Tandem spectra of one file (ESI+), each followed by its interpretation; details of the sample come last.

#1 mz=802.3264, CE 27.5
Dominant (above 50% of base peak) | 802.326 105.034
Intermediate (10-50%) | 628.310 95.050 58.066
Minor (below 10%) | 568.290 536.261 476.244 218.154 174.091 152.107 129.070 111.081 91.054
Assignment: Small ions: 129.070 C10H9+, 111.081 C7H11O+, 95.050 C6H7O+, 91.054 C7H7+. No confident formula. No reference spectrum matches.

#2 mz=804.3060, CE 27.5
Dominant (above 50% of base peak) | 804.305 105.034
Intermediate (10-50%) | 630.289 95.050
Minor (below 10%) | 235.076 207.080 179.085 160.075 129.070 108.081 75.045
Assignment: Small ions: 108.081 C7H10N+, 95.050 C6H7O+. No confident formula. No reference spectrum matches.

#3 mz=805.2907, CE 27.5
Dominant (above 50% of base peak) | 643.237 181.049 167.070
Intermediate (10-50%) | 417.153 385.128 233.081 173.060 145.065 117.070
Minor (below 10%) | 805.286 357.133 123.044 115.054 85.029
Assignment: Likely formula C39H48O18 ([M+H]+, ion C39H49O18+). Class: Lignan glycosides. Estimated probability 0.83.
Peak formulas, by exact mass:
805.286: precursor
643.237: C33H39O13+
417.153: C22H25O8+
385.128: C21H21O7+
357.133: C20H21O6+
233.081: C13H13O4+
181.049: C9H9O4+
173.060: C11H9O2+
167.070: C9H11O3+
145.065: C10H9O+
123.044: C7H7O2+
117.070: C9H9+
115.054: C9H7+
85.029: C4H5O2+

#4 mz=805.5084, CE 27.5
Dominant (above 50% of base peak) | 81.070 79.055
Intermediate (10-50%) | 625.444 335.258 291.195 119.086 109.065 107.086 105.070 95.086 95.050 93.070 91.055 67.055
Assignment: Tentative composition C45H73O12+. Estimated probability 0.53.
Peak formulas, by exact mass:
335.258: C21H35O3+
291.195: C18H27O3+
119.086: C9H11+
109.065: C7H9O+
107.086: C8H11+
105.070: C8H9+
95.086: C7H11+
95.050: C6H7O+
93.070: C7H9+
91.055: C7H7+
81.070: C6H9+
79.055: C6H7+
67.055: C5H7+

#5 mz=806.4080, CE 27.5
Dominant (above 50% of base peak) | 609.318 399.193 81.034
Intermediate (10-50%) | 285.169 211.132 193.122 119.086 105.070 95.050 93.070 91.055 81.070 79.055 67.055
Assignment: Small ions: 119.086 C9H11+, 105.070 C8H9+, 95.050 C6H7O+, 93.070 C7H9+, 91.055 C7H7+, 81.070 C6H9+, 81.034 C5H5O+, 79.055 C6H7+, 67.055 C5H7+. Commonly read as 91.055 (benzyl or tropylium), though other structures fit. No confident formula. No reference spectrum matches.

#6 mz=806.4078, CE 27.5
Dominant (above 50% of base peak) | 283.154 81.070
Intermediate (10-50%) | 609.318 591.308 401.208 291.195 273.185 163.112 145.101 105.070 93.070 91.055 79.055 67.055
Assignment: Small ions: 145.101 C11H13+, 105.070 C8H9+, 93.070 C7H9+, 91.055 C7H7+, 81.070 C6H9+, 79.055 C6H7+, 67.055 C5H7+. Commonly read as 91.055 (benzyl or tropylium), though other structures fit. No confident formula. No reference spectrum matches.

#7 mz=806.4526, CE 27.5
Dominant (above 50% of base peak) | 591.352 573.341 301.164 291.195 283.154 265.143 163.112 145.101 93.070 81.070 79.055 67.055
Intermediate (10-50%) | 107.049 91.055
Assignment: Tentatively the lipid MGDG 30:5;O6 (C39H64O16, [M+NH4]+). Estimated probability 0.71.
Peak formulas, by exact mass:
301.164: C15H25O6+
291.195: C18H27O3+
283.154: C15H23O5+
265.143: C15H21O4+
163.112: C11H15O+
145.101: C11H13+
107.049: C7H7O+
93.070: C7H9+
91.055: C7H7+
81.070: C6H9+
79.055: C6H7+
67.055: C5H7+

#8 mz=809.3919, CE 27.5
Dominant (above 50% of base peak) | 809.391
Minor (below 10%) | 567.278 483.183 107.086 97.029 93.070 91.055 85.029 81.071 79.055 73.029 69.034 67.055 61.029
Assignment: Small ions: 107.086 C8H11+, 97.029 C5H5O2+, 93.070 C7H9+, 91.055 C7H7+, 85.029 C4H5O2+, 81.071 C6H9+, 79.055 C6H7+, 69.034 C4H5O+, 67.055 C5H7+, 61.029 C2H5O2+. Commonly read as 91.055 (benzyl or tropylium), though other structures fit. No confident formula. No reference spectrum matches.

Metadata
Organism listed for the study: Aconitum carmichaelii
Mass spectrometer: Q Exactive
Data set: Reference metabolome of Aconitum carmichaelii, several tissues, redundant spectra removed
